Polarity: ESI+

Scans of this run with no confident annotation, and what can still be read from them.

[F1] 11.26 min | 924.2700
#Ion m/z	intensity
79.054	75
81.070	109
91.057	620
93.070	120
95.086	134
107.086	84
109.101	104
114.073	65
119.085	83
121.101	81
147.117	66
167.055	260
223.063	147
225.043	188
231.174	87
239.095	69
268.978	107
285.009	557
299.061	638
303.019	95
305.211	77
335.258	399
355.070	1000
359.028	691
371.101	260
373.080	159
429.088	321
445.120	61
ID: Likely siloxane background ion.

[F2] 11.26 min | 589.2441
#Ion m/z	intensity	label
95.085	6	C7H11+
107.085	6	C8H11+
443.223	8	C30H27N4+
446.246	6	C32H32NO+
457.239	10
470.208	14
471.218	25	C31H27N4O+
472.226	11	C33H30NO2+
473.237	9
483.218	12	C32H27N4O+
485.233	107
487.211	12	C31H27N4O2+
501.228	14	C32H29N4O2+ (C3H4O3 lost)
513.229	10
529.223	145	C33H29N4O3+ (C2H4O2 lost)
530.230	35
589.244	1000	precursor
ID: Tentative composition C35H33N4O5+.
Structure candidates for C35H32N4O5 [M+H]+, most likely first: C=CC1=C(C)c2cc3[nH]c(c(C=CC(=O)O)c3C)c3c4nc(cc5[nH]c(cc1n2)c(C)c5CC)C(C)=C4C(=O)C3C(=O)OC: 27% | not listed: 73%

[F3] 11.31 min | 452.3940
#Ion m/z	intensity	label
83.086	42	C6H11+
85.101	173	C6H13+
89.060	1000
97.101	42	C7H13+
133.086	555
151.096	50	C6H15O4+
177.112	114
239.149	249	C10H23O6+
285.278	40
435.367	265	C24H51O6+ (NH3 lost)
ID: [M+NH4]+ of C24H50O6; a weak lead is CCCCCCCCCCCCCCOCCOCCOCCOCCOCCO or something close to it.
Structure candidates for C24H50O6 [M+NH4]+, most likely first: CCCCCCCCCCCCCCOCCOCCOCCOCCOCCO: 54% | not listed: 46%

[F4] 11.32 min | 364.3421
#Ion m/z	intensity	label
85.101	164	C6H13+
89.060	1000
107.070	65	C4H11O3+
133.086	294
151.096	768	C6H15O4+
347.315	189	C20H43O4+ (NH3 lost)
ID: [M+NH4]+ of C20H42O4; a weak lead is 2-[2-(2-tetradecoxyethoxy)ethoxy]ethanol, CCCCCCCCCCCCCCOCCOCCOCCO or something close to it.
Structure candidates for C20H42O4 [M+NH4]+, most likely first: 2-[2-(2-tetradecoxyethoxy)ethoxy]ethanol, CCCCCCCCCCCCCCOCCOCCOCCO: 61% | not listed: 39%

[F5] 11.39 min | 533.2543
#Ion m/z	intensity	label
471.253	29	C32H31N4+ (CH2O3 lost)
487.251	29
500.219	105	C32H28N4O2+•
505.260	46	C32H33N4O2+ (CO lost)
515.243	692	C33H31N4O2+ (H2O lost)
533.254	1000	precursor
ID: Likely formula C33H32N4O3 ([M+H]+, ion C33H33N4O3+). Likely class: Tetrapyrroles and derivatives.

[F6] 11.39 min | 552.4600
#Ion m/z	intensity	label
76.039	1000	C2H6NO2+
79.054	54	C6H7+
81.070	242	C6H9+
83.086	214	C6H11+
85.101	46	C6H13+
89.060	55
93.070	77	C7H9+
95.085	234	C7H11+
97.065	49	C6H9O+
97.101	180	C7H13+
107.086	118	C8H11+
109.101	211	C8H13+
111.117	77	C8H15+
121.101	247
123.117	115	C9H15+
135.117	200	C10H15+
137.133	54	C10H17+
149.132	134	C11H17+
163.148	89	C12H19+
170.970	58
219.211	144	C16H27+
237.221	136	C16H29O+
266.247	74	C17H32NO+
283.262	95	C18H35O2+
284.258	56	C17H34NO2+
312.252	887	C18H34NO3+
326.271	41
330.263	149	C18H36NO4+
ID: [M+H]+ of C33H61NO5; a weak lead is CC(C)CCCCCCCC=CCCC(=O)OC(CCCCCCCCCCC(C)C)CC(=O)NCC(=O)O or something close to it. Likely class: Carboxylic acids and derivatives.
Structure candidates for C33H61NO5 [M+H]+, most likely first: CC(C)CCCCCCCC=CCCC(=O)OC(CCCCCCCCCCC(C)C)CC(=O)NCC(=O)O: 21% | 2-[8-[(Z)-pentadec-9-enoyl]oxyhexadecanoylamino]acetic acid, CCCCCC=CCCCCCCCC(=O)OC(CCCCCCCC)CCCCCCC(=O)NCC(=O)O: 7% | not listed: 72%

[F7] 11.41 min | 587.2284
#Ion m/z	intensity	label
265.121	8	C18H17O2+
316.898	7
440.199	11
455.223	78	C31H27N4+
456.229	20	C31H28N4+•
468.195	10	C33H26NO2+
481.203	40	C34H27NO2+•
482.209	46
483.218	113	C32H27N4O+
484.226	39	C34H30NO2+
485.197	8	C31H25N4O2+
486.204	11
487.212	30	C31H27N4O2+
496.188	34	C32H24N4O2+•
499.212	27	C32H27N4O2+ (C3H4O3 lost)
500.219	24	C32H28N4O2+•
511.212	161	C33H27N4O2+ (C2H4O3 lost)
513.187	15
527.207	80	C33H27N4O3+ (C2H4O2 lost)
543.238	86	C34H31N4O3+ (CO2 lost)
587.228	1000	precursor
ID: Tentative composition C35H31N4O5+. This scan alone may not settle the call.
Structure candidates for C35H30N4O5 [M+H]+, most likely first: C=CC1=C(C)c2cc3[nH]c(c(C=CC(=O)O)c3C)c3c4nc(cc5[nH]c(cc1n2)c(C)c5C=C)C(C)=C4C(=O)C3C(=O)OC: 27% | not listed: 73%

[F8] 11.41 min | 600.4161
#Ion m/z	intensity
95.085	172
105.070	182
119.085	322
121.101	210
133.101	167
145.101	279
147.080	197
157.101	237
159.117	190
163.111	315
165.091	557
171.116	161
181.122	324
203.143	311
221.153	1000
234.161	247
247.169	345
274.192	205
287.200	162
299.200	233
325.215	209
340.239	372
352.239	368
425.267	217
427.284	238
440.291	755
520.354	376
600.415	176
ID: Fragments with one fitting formula: 171.116 C13H15+, 163.111 C11H15O+, 157.101 C12H13+, 119.085 C9H11+, 105.070 C8H9+, 95.085 C7H11+. Ranked ion formulas (unconfirmed): C36H59NO4P+, score 0.13.

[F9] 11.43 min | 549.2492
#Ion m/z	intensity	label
81.070	37	C6H9+
83.086	16	C6H11+
85.101	18	C6H13+
89.060	76
93.070	17	C7H9+
95.086	46	C7H11+
107.085	20	C8H11+
109.101	25	C8H13+
119.085	19	C9H11+
121.101	31
123.116	22	C9H15+
133.086	50
133.101	20
135.117	18	C10H15+
147.117	16
421.239	21	C28H29N4+
448.225	64
452.366	69
462.241	23
477.264	338	C31H33N4O+ (C2O3 lost)
489.228	17	C31H29N4O2+ (C2H4O2 lost)
493.217	30
503.243	168	C32H31N4O2+ (CH2O2 lost)
504.249	60
505.259	203	C32H33N4O2+ (CO2 lost)
521.252	39	C32H33N4O3+ (CO lost)
531.238	34	C33H31N4O3+ (H2O lost)
549.249	1000	precursor
ID: Likely formula C33H32N4O4 ([M+H]+, ion C33H33N4O4+). Likely class: Tetrapyrroles and derivatives.
Structure candidates for C33H32N4O4 [M+H]+, most likely first: C=Cc1c(C)c2cc3nc4c5c6nc(cc7[nH]c(cc1[nH]2)c(C)c7CC)C(C)=C6C(=O)OC5(O)C(=O)CCC4C3C: 35% | C=CC1=C(C)c2cc3[nH]c(c4c5[nH]c(cc6nc(cc1n2)C(C)=C6CC)c(C)c5C(=O)OC4=O)C(CCC=O)C3C (in silico): 4% | not listed: 61%

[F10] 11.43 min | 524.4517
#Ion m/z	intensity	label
81.070	49	C6H9+
83.086	46	C6H11+
85.101	53	C6H13+
89.060	830
95.085	80	C7H11+
97.101	49	C7H13+
109.101	55	C8H13+
121.101	42
123.117	51	C9H15+
133.086	675
151.097	53	C6H15O4+
177.112	116
195.123	51	C8H19O5+
239.149	1000	C10H23O6+
ID: Likely formula C28H58O7 ([M+NH4]+, ion C28H62NO7+).
Structure candidates for C28H58O7 [M+NH4]+, most likely first: CCCCCCCCCCCCCCCCOCCOCCOCCOCCOCCOCCO: 24% | CCCCCCCCCCCCCCCCC(O)COCCOCCOCCOCCOCCO (in silico): 3% | not listed: 73%

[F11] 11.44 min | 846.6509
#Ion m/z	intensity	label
81.070	61	C6H9+
95.086	47	C7H11+
101.096	164	C6H13O+
107.085	44	C8H11+
115.075	49	C6H11O2+
115.112	610	C7H15O+
117.091	337	C6H13O2+
167.056	48	C5H11O6+
168.958	40
173.154	1000	C10H21O2+
175.133	80	C9H19O3+
184.073	45
225.043	157
231.195	81	C13H27O3+
239.095	253
295.104	70
299.061	167	C9H15O11+
447.350	51
557.665	42
ID: Likely formula C43H88O14 ([M+NH4]+, ion C43H92NO14+).
Structure candidates for C43H88O14 [M+NH4]+, most likely first: CCCCOCC(C)OCC(C)OCC(C)OCC(C)OCC(C)OCC(C)OCC(C)OCC(C)OCC(C)OCC(C)OCC(C)OCC(C)OCC(C)O (in silico): 17% | CCCCOC(C)COC(C)COC(C)COC(C)COC(C)COC(C)COC(C)COC(C)COC(C)COC(C)COC(C)COC(C)COC(C)CO: 9% | not listed: 74%

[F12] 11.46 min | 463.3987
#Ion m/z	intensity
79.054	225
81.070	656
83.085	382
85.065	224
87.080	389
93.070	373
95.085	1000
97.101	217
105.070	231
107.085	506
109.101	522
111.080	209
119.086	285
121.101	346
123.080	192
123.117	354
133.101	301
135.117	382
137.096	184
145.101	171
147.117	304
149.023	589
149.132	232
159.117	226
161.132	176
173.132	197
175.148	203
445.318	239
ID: Fragments with one fitting formula: 173.132 C13H17+, 161.132 C12H17+, 149.132 C11H17+, 137.096 C9H13O+, 135.117 C10H15+, 123.117 C9H15+, 123.080 C8H11O+, 119.086 C9H11+, 111.080 C7H11O+, 109.101 C8H13+, 107.085 C8H11+, 105.070 C8H9+, 97.101 C7H13+, 95.085 C7H11+, 93.070 C7H9+, 87.080 C5H11O+, 85.065 C5H9O+, 83.085 C6H11+, 81.070 C6H9+, 79.054 C6H7+.

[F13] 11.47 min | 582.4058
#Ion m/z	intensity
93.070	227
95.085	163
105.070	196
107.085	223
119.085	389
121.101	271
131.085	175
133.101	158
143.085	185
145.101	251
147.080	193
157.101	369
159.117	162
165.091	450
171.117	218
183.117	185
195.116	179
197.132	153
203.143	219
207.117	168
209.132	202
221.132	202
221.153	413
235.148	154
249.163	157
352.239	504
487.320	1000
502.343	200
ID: Fragments with one fitting formula: 171.117 C13H15+, 165.091 C10H13O2+, 157.101 C12H13+, 143.085 C11H11+, 131.085 C10H11+, 119.085 C9H11+, 107.085 C8H11+, 105.070 C8H9+, 95.085 C7H11+, 93.070 C7H9+.

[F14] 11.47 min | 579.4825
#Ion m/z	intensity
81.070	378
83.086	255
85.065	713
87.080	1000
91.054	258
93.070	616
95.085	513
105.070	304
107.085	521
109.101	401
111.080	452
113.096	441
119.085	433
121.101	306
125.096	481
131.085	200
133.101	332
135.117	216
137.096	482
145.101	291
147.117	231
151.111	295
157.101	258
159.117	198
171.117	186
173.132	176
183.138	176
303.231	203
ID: Ranked ion formulas (unconfirmed): C32H67O8+, score 0.72. If right, neutral C32H66O8, [M+H]+. If C32H67O8+: fragment formulas: 303.231 C20H31O2+, 183.138 C11H19O2+, 173.132 C13H17+, 171.117 C13H15+, 157.101 C12H13+, 151.111 C10H15O+, 137.096 C9H13O+, 135.117 C10H15+, 131.085 C10H11+, 125.096 C8H13O+, 119.085 C9H11+, 113.096 C7H13O+, 111.080 C7H11O+, 109.101 C8H13+, 107.085 C8H11+, 105.070 C8H9+, 95.085 C7H11+, 93.070 C7H9+, 91.054 C7H7+, 87.080 C5H11O+, 85.065 C5H9O+, 83.086 C6H11+, 81.070 C6H9+.

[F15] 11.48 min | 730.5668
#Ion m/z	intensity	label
81.070	87	C6H9+
83.085	46	C6H11+
84.957	54
85.101	279	C6H13+
89.060	1000	C4H9O2+
95.085	212	C7H11+
99.080	49	C6H11O+
107.086	58	C8H11+
109.101	87	C8H13+
117.091	75	C6H13O2+
119.085	96	C9H11+
121.101	100
133.086	811
147.160	51
177.112	240	C8H17O4+
184.073	213	C9H12O4+•
255.231	63	C16H31O2+
331.130	51
414.946	56
535.225	53
548.857	72
ID: Likely formula C37H76O12 ([M+NH4]+, ion C37H80NO12+).
Structure candidates for C37H76O12 [M+NH4]+, most likely first: CCCCCCCCCCCCCCCOCCOCCOCCOCCOCCOCCOCCOCCOCCOCCOCCO: 35% | not listed: 65%

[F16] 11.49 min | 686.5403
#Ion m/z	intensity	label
83.086	73	C6H11+
85.101	210	C6H13+
87.044	93	C4H7O2+
89.060	1000	C4H9O2+
133.086	636
177.112	217	C8H17O4+
343.320	41	C21H43O3+
431.085	41
ID: [M+NH4]+ of C35H72O11; a weak lead is CCCCCCCCCCCCCCCOCCOCCOCCOCCOCCOCCOCCOCCOCCOCCO or something close to it. Likely class: Organooxygen compounds.
Structure candidates for C35H72O11 [M+NH4]+, most likely first: CCCCCCCCCCCCCCCOCCOCCOCCOCCOCCOCCOCCOCCOCCOCCO: 61% | not listed: 39%

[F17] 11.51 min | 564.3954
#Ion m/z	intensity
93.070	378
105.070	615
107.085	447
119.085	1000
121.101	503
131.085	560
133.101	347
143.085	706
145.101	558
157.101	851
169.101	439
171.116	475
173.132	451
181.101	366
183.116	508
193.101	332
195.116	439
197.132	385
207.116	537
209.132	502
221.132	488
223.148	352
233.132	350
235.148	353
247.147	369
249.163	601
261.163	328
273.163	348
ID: Fragments with one fitting formula: 173.132 C13H17+, 171.116 C13H15+, 169.101 C13H13+, 157.101 C12H13+, 143.085 C11H11+, 131.085 C10H11+, 119.085 C9H11+, 107.085 C8H11+, 105.070 C8H9+, 93.070 C7H9+.

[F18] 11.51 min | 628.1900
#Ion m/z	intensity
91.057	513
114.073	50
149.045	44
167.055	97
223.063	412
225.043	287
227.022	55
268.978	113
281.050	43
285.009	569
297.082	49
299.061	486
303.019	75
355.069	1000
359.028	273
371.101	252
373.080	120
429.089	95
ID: Likely siloxane background ion.

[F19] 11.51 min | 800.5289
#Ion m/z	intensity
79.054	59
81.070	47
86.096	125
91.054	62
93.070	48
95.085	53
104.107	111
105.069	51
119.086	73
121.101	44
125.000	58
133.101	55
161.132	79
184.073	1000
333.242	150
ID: Fragments with one fitting formula: 161.132 C12H17+, 119.086 C9H11+, 105.069 C8H9+, 104.107 C5H14NO+, 95.085 C7H11+, 91.054 C7H7+, 86.096 C5H12N+, 79.054 C6H7+.
